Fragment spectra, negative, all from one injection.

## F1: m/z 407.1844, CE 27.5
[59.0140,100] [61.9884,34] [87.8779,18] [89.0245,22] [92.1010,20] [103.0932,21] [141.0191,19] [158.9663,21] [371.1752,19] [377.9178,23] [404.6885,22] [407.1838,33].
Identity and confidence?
Small ions: 89.0245 C3H5O3-, 59.0140 C2H3O2-. Possible markers: 89.0245 (lactate). No confident formula. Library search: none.

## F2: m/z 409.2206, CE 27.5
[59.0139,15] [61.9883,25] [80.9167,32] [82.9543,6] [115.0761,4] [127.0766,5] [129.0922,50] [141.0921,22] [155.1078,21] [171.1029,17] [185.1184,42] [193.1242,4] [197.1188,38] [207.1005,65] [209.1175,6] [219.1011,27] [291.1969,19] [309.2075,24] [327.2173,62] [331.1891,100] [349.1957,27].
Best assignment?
Small ions: 171.1029 C9H15O3-, 155.1078 C9H15O2-, 141.0921 C8H13O2-, 129.0922 C7H13O2-, 59.0139 C2H3O2-. No confident formula. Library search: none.

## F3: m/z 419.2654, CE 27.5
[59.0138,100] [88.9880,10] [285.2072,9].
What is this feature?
Ranked ion formulas (unconfirmed): C21H39O8-, score 0.89; C22H35N4O4-, score 0.09. If C21H39O8-: main product ions: 285.2072 C16H29O4-, 88.9880 C2HO4-, 59.0138 C2H3O2-. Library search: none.

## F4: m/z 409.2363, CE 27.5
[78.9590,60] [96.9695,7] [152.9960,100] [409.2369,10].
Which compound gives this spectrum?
Likely the lipid LPA 16:0 (C19H39O7P, [M-H]-).
Fragment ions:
78.9590 = O3P-
96.9695 = H2O4P-
152.9960 = C3H6O5P-
409.2369 = C19H38O7P- precursor

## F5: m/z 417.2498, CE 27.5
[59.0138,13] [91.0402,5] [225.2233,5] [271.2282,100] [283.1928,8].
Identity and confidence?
Ion formula probably C21H37O8-.
Fragment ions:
59.0138 = C2H3O2-
91.0402 = C3H7O3-
225.2233 = C15H29O- loss of C6H8O7
271.2282 = C16H31O3- loss of C5H6O5
283.1928 = C16H27O4- loss of C5H10O4

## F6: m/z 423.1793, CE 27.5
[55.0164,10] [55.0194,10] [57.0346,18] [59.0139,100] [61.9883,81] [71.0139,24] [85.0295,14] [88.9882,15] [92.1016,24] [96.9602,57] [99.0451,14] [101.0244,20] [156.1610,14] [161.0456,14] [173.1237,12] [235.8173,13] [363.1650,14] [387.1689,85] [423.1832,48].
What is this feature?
Small ions: 161.0456 C6H9O5-, 101.0244 C4H5O3-, 99.0451 C5H7O2-, 85.0295 C4H5O2-, 71.0139 C3H3O2-, 59.0139 C2H3O2-, 57.0346 C3H5O-, 55.0194 C3H3O-. No confident formula. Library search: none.

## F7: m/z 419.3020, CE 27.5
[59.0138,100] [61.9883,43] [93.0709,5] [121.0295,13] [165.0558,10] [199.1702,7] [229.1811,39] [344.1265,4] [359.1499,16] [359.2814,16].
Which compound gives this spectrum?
Mass differences fit C2H4O2 to 359.2814. Small ions: 93.0709 C7H9-, 59.0138 C2H3O2-. Ranked ion formulas (unconfirmed): C23H39N4O3-, score 0.23. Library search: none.

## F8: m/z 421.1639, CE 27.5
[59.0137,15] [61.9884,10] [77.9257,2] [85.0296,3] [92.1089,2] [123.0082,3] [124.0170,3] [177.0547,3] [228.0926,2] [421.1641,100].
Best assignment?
Small ions: 85.0296 C4H5O2-, 59.0137 C2H3O2-. No confident formula. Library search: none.

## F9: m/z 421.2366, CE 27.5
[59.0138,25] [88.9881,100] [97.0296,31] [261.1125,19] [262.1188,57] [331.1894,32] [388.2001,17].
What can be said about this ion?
Small ions: 97.0296 C5H5O2-, 59.0138 C2H3O2-. No confident formula. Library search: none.

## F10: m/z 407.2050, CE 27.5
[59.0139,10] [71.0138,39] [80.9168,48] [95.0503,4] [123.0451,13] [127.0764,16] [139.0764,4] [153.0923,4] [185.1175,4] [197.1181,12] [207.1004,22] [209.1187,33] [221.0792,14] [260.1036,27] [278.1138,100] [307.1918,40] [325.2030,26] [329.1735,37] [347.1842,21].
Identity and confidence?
Mass differences fit C2H4O2 to 347.1842. Small ions: 127.0764 C7H11O2-, 123.0451 C7H7O2-, 71.0138 C3H3O2-, 59.0139 C2H3O2-. No confident formula. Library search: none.

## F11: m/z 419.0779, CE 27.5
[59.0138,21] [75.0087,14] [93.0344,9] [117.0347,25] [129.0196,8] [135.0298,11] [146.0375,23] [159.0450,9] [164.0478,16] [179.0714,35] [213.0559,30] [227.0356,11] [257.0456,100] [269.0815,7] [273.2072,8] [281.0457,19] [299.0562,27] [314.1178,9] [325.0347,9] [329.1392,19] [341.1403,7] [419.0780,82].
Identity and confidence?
Ion formula probably C23H15O8-.
Fragment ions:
59.0138 = C2H3O2-
75.0087 = C2H3O3-
93.0344 = C6H5O-
117.0347 = C8H5O-
129.0196 = C5H5O4-
146.0375 = C9H6O2-•
159.0450 = C10H7O2-
164.0478 = C9H8O3-•
213.0559 = C13H9O3-
227.0356 = C13H7O4- loss of C10H8O4
257.0456 = C14H9O5- loss of C9H6O3
281.0457 = C16H9O5- loss of C7H6O3
299.0562 = C16H11O6- loss of C7H4O2
325.0347 = C17H9O7- loss of C6H6O
419.0780 = C23H15O8- precursor

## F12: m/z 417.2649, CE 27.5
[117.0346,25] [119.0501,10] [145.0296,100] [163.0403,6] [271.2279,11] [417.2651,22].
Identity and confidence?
Likely O=C(O)CCCCCCCCCCCCCCCOC(=O)C=Cc1ccc(O)cc1 or a close isomer (C25H38O5, [M-H]-). Likely class: Cinnamic acids and derivatives.
Possible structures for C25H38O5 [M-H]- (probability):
O=C(O)CCCCCCCCCCCCCCCOC(=O)C=Cc1ccc(O)cc1, p=0.75
none of these, p=0.25
Fragment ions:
117.0346 = C8H5O-
119.0501 = C8H7O-
145.0296 = C9H5O2-
163.0403 = C9H7O3-
271.2279 = C16H31O3- loss of C9H6O2
417.2651 = C25H37O5- precursor

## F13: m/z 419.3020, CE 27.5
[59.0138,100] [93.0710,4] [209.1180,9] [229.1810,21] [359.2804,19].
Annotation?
Mass differences fit C2H4O2 to 359.2804. Ranked ion formulas (unconfirmed): C22H43O7-, score 0.67. If C22H43O7-: fragment formulas: 359.2804 C20H39O5-, 229.1810 C13H25O3-, 209.1180 C12H17O3-, 93.0710 C7H9-, 59.0138 C2H3O2-. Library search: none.

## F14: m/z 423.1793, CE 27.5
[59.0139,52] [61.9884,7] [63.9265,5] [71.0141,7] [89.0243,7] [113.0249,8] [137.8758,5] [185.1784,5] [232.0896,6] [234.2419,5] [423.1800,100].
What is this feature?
Small ions: 113.0249 C5H5O3-, 89.0243 C3H5O3-, 71.0141 C3H3O2-, 59.0139 C2H3O2-. No confident formula. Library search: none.

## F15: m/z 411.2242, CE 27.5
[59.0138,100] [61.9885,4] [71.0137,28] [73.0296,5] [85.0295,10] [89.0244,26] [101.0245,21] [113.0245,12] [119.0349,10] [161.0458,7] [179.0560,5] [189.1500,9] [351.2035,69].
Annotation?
C18H35O10-; most likely C16H32O8 as [M+CH3COO]-. No structure assigned. Likely class: Fatty Acyls.
Fragment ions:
59.0138 = C2H3O2-
71.0137 = C3H3O2-
73.0296 = C3H5O2-
85.0295 = C4H5O2-
89.0244 = C3H5O3-
101.0245 = C4H5O3-
113.0245 = C5H5O3-
119.0349 = C4H7O4-
161.0458 = C6H9O5-
179.0560 = C6H11O6-
189.1500 = C10H21O3-
351.2035 = C16H31O8- loss of C2H4O2

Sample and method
Organism listed for the study: Cycas revoluta
MS platform: Q Exactive
Study: Reference metabolome of Cycas revoluta, several tissues, redundant spectra removed
